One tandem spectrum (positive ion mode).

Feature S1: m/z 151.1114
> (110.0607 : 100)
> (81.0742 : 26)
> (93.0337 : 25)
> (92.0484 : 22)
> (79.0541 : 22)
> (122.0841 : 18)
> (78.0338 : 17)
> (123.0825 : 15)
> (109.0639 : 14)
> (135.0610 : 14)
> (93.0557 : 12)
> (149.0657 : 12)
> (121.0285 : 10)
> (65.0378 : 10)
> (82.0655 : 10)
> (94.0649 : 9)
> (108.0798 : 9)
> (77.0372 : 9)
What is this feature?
Tentative composition C10H15O+. Much of the strong signal is not assigned to this ion. tR 6.6 min.

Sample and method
Organism or sample type: Penicillium chrysogenum
Acquired on: impact II
Preparation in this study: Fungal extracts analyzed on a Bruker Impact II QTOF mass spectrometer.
Sample: material: fungal extract
Study: Set of Amazonian fungal strains part 3
